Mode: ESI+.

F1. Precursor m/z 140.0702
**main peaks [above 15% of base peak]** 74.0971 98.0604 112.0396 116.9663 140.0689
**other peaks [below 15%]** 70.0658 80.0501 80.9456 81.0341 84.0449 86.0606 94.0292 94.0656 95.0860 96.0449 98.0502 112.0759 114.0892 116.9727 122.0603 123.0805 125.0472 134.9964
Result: Losses from the precursor: C2H4 to 112.0396, C2H2O to 98.0604, C2H6O to 94.0292. Fragments with one fitting formula: 122.0603 C7H8NO+, 112.0759 C6H10NO+, 112.0396 C5H6NO2+, 98.0604 C5H8NO+, 96.0449 C5H6NO+, 94.0656 C6H8N+, 94.0292 C5H4NO+, 86.0606 C4H8NO+, 84.0449 C4H6NO+, 81.0341 C5H5O+. No confident formula. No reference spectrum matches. RT = 165 s

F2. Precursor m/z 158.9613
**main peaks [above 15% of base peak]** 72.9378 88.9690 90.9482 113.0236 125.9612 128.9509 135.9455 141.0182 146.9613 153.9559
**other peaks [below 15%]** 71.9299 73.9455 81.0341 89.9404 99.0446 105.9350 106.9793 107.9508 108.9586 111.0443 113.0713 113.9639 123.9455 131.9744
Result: Likely inorganic or metal-containing ion. (p = 0.80). RT = 167 s

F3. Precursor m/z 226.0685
**main peaks [above 15% of base peak]** 70.0656 [C4H8N+] 98.0605 [C5H8NO+] 108.0447 [C6H6NO+] 109.0287 [C6H5O2+] 122.0601 [C7H8NO+] 126.0552 [C6H8NO2+] 138.0552 [C7H8NO2+ (loss of CH5NaO3)] 148.0368 [C6H7NNaO2+ (loss of C2H6O3)] 150.0409 [C4H8NO5+ (loss of C4H5Na)] 150.0542 [C8H8NO2+ (loss of H5NaO3)] 168.0654 [C8H10NO3+ (loss of H3NaO2)] 186.0762 [C8H12NO4+ (loss of HNaO)] 210.0721 210.1119
**other peaks [below 15%]** 80.0497 [C5H6N+] 84.0446 [C4H6NO+] 86.0965 [C5H12N+] 96.0446 [C5H6NO+] 114.0912 [C6H12NO+] 123.1164 141.1015 149.0395 164.0683 [C7H11NNaO2+ (loss of CH2O3)] 165.1263 182.0786 [C7H13NNaO3+ (loss of CO2)] 182.1531 200.1270 200.1496
Result: C8H13NNaO5+; most likely C8H13NO5 as [M+Na]+. No structure assigned. This ion alone may not settle the call. (p = 0.81). RT = 167 s

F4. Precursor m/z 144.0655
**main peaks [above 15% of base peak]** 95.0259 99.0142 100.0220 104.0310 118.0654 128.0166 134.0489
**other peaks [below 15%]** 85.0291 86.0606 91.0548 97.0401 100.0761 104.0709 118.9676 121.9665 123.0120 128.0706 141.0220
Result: Best ion formula, uncertain: C6H10NO3+. Much of the strong signal is not assigned to this ion. RT = 180 s

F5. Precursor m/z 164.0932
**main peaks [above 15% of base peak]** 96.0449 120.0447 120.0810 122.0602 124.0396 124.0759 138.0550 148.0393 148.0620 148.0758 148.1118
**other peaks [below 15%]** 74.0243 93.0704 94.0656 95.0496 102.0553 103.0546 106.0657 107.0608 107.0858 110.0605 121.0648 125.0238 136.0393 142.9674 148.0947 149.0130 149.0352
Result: Fragments with one fitting formula: 148.0620 C6H6N5+, 124.0759 C7H10NO+, 122.0602 C7H8NO+, 121.0648 C8H9O+, 120.0810 C8H10N+, 110.0605 C6H8NO+, 107.0858 C8H11+, 107.0608 C6H7N2+, 106.0657 C7H8N+, 102.0553 C4H8NO2+, 96.0449 C5H6NO+, 95.0496 C6H7O+, 94.0656 C6H8N+, 93.0704 C7H9+, 74.0243 C2H4NO2+. No confident formula. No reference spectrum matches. RT = 198 s

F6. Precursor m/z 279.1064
**main peaks [above 15% of base peak]** 120.0810 [C8H10N+]
**other peaks [below 15%]** 138.0548 [C7H8NO2+] 150.0532 [C6H9NNaO2+] 151.0562 153.0639 [C5H10N2NaO2+] 162.0556 [C9H8NO2+] 198.0079 200.0400 216.0174 220.0602 221.0449 221.0640 [C7H10N4NaO3+ (loss of C3H6O)] 221.0924 239.1031 263.0986
Result: Best ion formula, uncertain: C10H16N4NaO4+. This ion alone may not settle the call. (p = 0.75). RT = 204 s

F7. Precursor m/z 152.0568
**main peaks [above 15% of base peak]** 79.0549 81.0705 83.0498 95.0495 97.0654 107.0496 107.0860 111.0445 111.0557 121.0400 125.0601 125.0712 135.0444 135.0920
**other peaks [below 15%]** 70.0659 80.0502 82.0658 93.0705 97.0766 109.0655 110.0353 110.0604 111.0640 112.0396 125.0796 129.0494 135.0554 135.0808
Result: Best ion formula, uncertain: C5H6N5O+. Much of the strong signal is not assigned to this ion. RT = 206 s

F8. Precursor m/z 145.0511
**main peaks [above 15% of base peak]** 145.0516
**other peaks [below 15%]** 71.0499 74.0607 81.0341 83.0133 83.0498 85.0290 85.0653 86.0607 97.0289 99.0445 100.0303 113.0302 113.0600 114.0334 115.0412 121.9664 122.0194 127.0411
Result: Losses from the precursor: H2O to 127.0411, C2H4O2 to 85.0290, C2H2O3 to 71.0499. Fragments with one fitting formula: 113.0600 C6H9O2+, 99.0445 C5H7O2+, 97.0289 C5H5O2+, 85.0653 C5H9O+, 85.0290 C4H5O2+, 83.0133 C4H3O2+. No confident formula. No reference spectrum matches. RT = 208 s

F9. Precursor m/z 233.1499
**main peaks [above 15% of base peak]** 74.0607 [C3H8NO+] 86.0970 [C5H12N+] 132.1021 [C6H14NO2+]
**other peaks [below 15%]** 187.1442 [C9H19N2O2+ (loss of CH2O2)] 215.1391 [C10H19N2O3+ (loss of H2O)] 233.1497 [C10H21N2O4+ precursor]
Result: C10H21N2O4+; most likely C10H20N2O4 as [M+H]+. No structure assigned. Likely class: Carboxylic acids and derivatives. (p = 0.99). RT = 210 s.
Chance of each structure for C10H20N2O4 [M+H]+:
- Threonylleucine, CC(C)CC(NC(=O)C(N)C(C)O)C(=O)O: 30%
- Thr-Ile, CCC(C)C(NC(=O)C(N)C(C)O)C(=O)O: 10%
- something else: 60%

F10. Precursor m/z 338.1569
**main peaks [above 15% of base peak]** 150.0774 [C6H8N5+]
**other peaks [below 15%]** 86.0606 [C4H8NO+] 128.0707 [C6H10NO2+] 192.0879 [C8H10N5O+] 338.1570 [C13H20N7O4+ precursor]
Result: C13H20N7O4+; most likely C13H19N7O4 as [M+H]+. No structure assigned. Likely class: Purine nucleosides. (p = 0.82). RT = 214 s

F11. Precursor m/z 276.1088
**main peaks [above 15% of base peak]** 84.0450 [C4H6NO+] 126.0551 [C6H8NO2+] 138.0550 [C7H8NO2+] 144.0656 [C6H10NO3+] 168.0655 [C8H10NO3+]
**other peaks [below 15%]** 96.0449 [C5H6NO+] 98.0605 [C5H8NO+] 186.0769 [C8H12NO4+ (loss of C3H6O3)]
Result: [M+H-H2O]+ of C11H19NO8; probably N-Acetylmuramic Acid, CC(=O)NC1C(O)OC(CO)C(O)C1OC(C)C(=O)O or a near isomer. Likely class: Organooxygen compounds. (p = 0.82). RT = 222 s.
Chance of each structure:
- N-Acetylmuramic Acid, CC(=O)NC1C(O)OC(CO)C(O)C1OC(C)C(=O)O as [M+H-H2O]+: 44%
- CC(O)=NC1C2OCC(O2)C(O)C1OC(C)C(=O)O as [M+H]+: 13%
- something else: 43%

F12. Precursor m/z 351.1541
**main peaks [above 15% of base peak]** 84.0450 [C4H6NO+] 120.0810 [C8H10N+] 126.0551 [C6H8NO2+] 166.0863 [C9H12NO2+]
**other peaks [below 15%]** 98.0606 [C5H8NO+] 124.0394 [C6H6NO2+] 166.0496 [C8H8NO3+]
Result: Best ion formula, uncertain: C17H23N2O6+. Likely class: Carboxylic acids and derivatives. (p = 0.68). RT = 224 s

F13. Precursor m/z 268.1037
**main peaks [above 15% of base peak]** 136.0618 [C5H6N5+] 152.0567 [C5H6N5O+]
**other peaks [below 15%]** 119.0605 [C7H7N2+] 209.0919 268.1044 [C10H14N5O4+ precursor]
Result: Tentatively Adenosine, Nc1ncnc2c1ncn2C1OC(CO)C(O)C1O (C10H13N5O4, [M+H]+). Likely class: Purine nucleosides. (p = 0.66). RT = 232 s.
Chance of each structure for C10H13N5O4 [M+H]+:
- Adenosine, Nc1ncnc2c1ncn2C1OC(CO)C(O)C1O: 66%
- something else: 34%

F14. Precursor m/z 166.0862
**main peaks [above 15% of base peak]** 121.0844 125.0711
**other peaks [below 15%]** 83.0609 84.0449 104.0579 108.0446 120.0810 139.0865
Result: C9H12NO2+; most likely C9H11NO2 as [M+H]+. No structure assigned. Much of the strong signal is not assigned to this ion. RT = 237 s

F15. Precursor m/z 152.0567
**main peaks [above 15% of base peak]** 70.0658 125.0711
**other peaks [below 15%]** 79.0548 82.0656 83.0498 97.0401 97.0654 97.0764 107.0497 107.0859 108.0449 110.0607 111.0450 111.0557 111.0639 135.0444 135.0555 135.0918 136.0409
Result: Composition C5H6N5O+; not identified further. This scan alone may not settle the call. Much of the strong signal is not assigned to this ion. RT = 237 s

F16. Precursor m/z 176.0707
**main peaks [above 15% of base peak]** 91.0547 [C7H7+ (loss of C3H3NO2)] 108.0449 [C6H6NO+ (loss of C4H4O)] 119.0494 [C8H7O+ (loss of C2H3NO)] 122.0601 [C7H8NO+ (loss of C3H2O)] 132.0808 [C9H10N+ (loss of CO2)] 134.0602 [C8H8NO+ (loss of C2H2O)] 136.0758 150.0542 [C8H8NO2+ (loss of C2H2)] 150.0771 150.0907 160.0758 163.0625 [C9H9NO2+•]
**other peaks [below 15%]** 88.0217 94.0655 [C6H8N+ (loss of C4H2O2)] 96.0448 [C5H6NO+ (loss of C5H4O)] 106.0657 [C7H8N+ (loss of C3H2O2)] 108.0813 118.0655 [C8H8N+ (loss of C2H2O2)] 126.0556 [C6H8NO2+ (loss of C4H2)] 132.0443 [C8H6NO+ (loss of C2H4O)] 136.0388 [C7H6NO2+ (loss of C3H4)] 150.0659 150.1013 151.0868 160.0972 160.1114 170.0124 172.9520
Result: Composition C10H10NO2+; not identified further. (p = 0.99). RT = 239 s

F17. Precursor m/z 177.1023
**main peaks [above 15% of base peak]** 133.0760 [C8H9N2+ (loss of C2H4O)] 137.0596 151.0502 161.0709 [C9H9N2O+ (loss of CH4)]
**other peaks [below 15%]** 79.0547 [C6H7+ (loss of C4H6N2O)] 86.0605 [C4H8NO+ (loss of C6H5N)] 91.0549 [C7H7+ (loss of C3H6N2O)] 105.0702 [C8H9+ (loss of C2H4N2O)] 106.0654 [C7H8N+ (loss of C3H5NO)] 109.0762 [C6H9N2+ (loss of C4H4O)] 119.0493 [C8H7O+ (loss of C2H6N2)] 119.0858 [C9H11+ (loss of CH2N2O)] 133.1007 134.9966 137.0711 [C7H9N2O+ (loss of C3H4)] 149.0342 151.0860 [C8H11N2O+ (loss of C2H2)] 152.1071 161.0344 161.1077 161.1323
Result: Best ion formula, uncertain: C10H13N2O+. (p = 0.87). RT = 259 s

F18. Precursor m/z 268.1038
**main peaks [above 15% of base peak]** 136.0618 [C5H6N5+] 152.0567 [C5H6N5O+]
**other peaks [below 15%]** 153.0407 [C5H5N4O2+]
Result: Tentatively 2'-Deoxyguanosine, N=c1nc(O)c2ncn(C3CC(O)C(CO)O3)c2[nH]1 (C10H13N5O4, [M+H]+). Likely class: Purine nucleosides. (p = 0.58). RT = 261 s.
Chance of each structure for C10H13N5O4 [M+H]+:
- 2'-Deoxyguanosine, N=c1nc(O)c2ncn(C3CC(O)C(CO)O3)c2[nH]1: 58%
- something else: 42%

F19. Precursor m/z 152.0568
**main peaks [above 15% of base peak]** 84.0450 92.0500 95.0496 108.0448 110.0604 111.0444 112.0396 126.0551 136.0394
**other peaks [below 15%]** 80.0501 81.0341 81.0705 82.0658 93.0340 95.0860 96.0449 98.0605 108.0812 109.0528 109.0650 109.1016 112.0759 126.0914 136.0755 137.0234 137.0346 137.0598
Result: Best ion formula, uncertain: C5H6N5O+. This scan alone may not settle the call. Much of the strong signal is not assigned to this ion. RT = 261 s

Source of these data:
Source: Streptomyces sp. 11-1-2
Mass spectrometer: Q Exactive
Preparation in this study: Agar plate cultures extracted with ethyl acetate, dried, redissolved in methanol; Vanquish UHPLC, C18 column, water/acetonitrile with formic acid gradient, Q Exactive Orbitrap, mixed polarity mode.
Study design: Streptomyces sp. 11-1-2, a potato scab pathogen, was cultured on two nutrient-rich agar media to profile its specialized metabolites, including the phytotoxins nigericin and geldanamycin. Extracts from strain cultures were compared with medium-only controls.
Strain: 11-1-2
Medium: yeast extract-malt extract-starch agar
Genotype: wild type
Time: 14 days
Material: agar culture ethyl acetate extract
Study: Metabolomics of plant pathogen Streptomyces sp. 11-1-2
Repository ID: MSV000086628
